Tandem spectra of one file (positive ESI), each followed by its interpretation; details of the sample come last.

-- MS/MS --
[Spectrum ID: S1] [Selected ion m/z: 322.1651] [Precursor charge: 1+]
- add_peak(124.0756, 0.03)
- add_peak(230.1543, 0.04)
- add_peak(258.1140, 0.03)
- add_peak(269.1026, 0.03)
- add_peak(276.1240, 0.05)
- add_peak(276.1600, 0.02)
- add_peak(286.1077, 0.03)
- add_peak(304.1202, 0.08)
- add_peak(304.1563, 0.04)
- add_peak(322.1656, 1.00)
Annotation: Precursor loses CH2O2 to 276.1600, C2H6O to 276.1240. The ion is C17H24NO5+. A better scan would help confirm this. Observed at 201 s.

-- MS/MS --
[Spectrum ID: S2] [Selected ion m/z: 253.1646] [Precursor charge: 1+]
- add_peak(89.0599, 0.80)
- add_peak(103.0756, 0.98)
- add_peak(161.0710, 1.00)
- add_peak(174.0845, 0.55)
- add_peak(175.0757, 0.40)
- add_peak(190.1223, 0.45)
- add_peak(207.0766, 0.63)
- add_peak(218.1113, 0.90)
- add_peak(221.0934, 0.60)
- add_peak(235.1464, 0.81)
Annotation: Low-mass fragments fit 103.0756 C5H11O2+, 89.0599 C4H9O2+. Possible markers: 89.0599 (polyethylene glycol unit). No confident formula. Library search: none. Observed at 202 s.

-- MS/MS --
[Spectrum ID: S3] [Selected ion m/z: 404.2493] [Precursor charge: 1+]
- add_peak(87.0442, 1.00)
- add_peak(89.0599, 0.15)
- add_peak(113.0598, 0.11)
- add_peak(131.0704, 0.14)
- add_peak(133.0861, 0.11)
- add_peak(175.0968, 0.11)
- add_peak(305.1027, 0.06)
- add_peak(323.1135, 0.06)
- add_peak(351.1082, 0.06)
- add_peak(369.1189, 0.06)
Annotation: Tentative composition C16H38NO10+. This ion alone may not settle the call. Estimated probability 0.57. Observed at 202 s.

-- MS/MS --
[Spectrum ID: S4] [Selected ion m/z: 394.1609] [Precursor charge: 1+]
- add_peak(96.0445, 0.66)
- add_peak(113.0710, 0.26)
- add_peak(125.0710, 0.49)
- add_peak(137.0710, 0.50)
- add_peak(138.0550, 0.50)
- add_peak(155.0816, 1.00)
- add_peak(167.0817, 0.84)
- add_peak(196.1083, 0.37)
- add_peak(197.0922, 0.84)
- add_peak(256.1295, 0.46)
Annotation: Tentative composition C18H24N3O7+. Estimated probability 0.60. Observed at 202 s.

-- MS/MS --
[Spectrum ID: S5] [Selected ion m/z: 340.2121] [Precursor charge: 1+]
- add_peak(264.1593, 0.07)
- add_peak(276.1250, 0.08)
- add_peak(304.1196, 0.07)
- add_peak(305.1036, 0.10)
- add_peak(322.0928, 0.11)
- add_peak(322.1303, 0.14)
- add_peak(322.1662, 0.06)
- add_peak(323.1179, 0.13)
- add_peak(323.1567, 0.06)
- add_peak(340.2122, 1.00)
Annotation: Tentative composition C18H30NO5+. This spectrum alone may not be enough to confirm it. Observed at 204 s.

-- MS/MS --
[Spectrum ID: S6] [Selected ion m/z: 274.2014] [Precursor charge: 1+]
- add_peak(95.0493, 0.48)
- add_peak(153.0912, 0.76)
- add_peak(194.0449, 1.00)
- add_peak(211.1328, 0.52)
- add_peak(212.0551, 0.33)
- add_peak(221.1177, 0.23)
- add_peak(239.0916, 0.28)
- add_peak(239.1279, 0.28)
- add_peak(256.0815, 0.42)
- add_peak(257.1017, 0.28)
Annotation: Tentative composition C14H28NO4+. A better scan would help confirm this. Observed at 205 s.

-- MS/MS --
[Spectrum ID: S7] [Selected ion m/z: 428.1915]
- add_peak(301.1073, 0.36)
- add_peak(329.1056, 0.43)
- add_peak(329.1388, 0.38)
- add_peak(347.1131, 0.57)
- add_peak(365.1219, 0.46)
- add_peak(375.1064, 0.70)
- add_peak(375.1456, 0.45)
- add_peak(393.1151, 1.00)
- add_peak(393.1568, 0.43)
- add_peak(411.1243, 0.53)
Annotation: Likely formula C20H26O9 ([M+NH4]+, ion C20H30NO9+). Observed at 212 s.

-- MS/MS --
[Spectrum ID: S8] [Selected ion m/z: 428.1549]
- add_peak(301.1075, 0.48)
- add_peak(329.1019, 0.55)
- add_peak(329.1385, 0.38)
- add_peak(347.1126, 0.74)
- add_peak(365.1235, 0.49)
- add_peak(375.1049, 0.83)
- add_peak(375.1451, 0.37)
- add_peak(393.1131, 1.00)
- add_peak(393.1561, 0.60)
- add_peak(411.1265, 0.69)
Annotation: Likely formula C19H22O10 ([M+NH4]+, ion C19H26NO10+). Estimated probability 0.88. Observed at 212 s.

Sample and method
Source given for the study: environmental samples
Instrument: Q Exactive
Material: reef water dissolved organic matter
Setting: coral reef
Dataset: Moorea2021 Diel PearlJam Recharge
Keywords: Coral reefs, DOM
